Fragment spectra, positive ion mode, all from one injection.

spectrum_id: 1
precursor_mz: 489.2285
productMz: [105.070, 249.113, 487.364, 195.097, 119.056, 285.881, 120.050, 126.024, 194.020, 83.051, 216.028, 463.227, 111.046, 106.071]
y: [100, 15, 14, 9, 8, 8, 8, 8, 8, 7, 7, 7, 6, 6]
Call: Ion formula probably C30H33O6+. Another ion of the same compound would help confirm this. (p = 0.54). Retention 5.8 min.
Annotated peaks: 249.113 C14H17O4+; 111.046 C6H7O2+; 105.070 C8H9+

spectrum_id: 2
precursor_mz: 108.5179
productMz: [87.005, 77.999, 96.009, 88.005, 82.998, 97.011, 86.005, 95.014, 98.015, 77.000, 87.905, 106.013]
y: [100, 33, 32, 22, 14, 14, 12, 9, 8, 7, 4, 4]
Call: Not annotated. Retention 6.8 min.

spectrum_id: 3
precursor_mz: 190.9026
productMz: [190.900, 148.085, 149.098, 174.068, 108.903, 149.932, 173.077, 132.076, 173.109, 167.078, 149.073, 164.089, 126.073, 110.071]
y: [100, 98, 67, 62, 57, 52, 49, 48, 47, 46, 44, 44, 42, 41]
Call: Unknown. Retention 8.4 min.

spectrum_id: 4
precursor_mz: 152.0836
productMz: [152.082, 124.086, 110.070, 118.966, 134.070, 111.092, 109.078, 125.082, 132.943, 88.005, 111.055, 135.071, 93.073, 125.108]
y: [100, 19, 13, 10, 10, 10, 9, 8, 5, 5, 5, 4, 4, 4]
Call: Losses from the precursor: HNCO to 109.078. Retention 9.6 min.

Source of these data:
Organism listed for the study: Homo sapiens
Instrument: maXis
Method: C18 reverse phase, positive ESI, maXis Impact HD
Material: culture supernatant
Setting: aerobic
Strain: Neisseria mucosa C102
Extract: SPE, 100% methanol elution
Medium: brain heart infusion broth
Title: HMP cultures full set
Tags: bacteria, cultures, gut
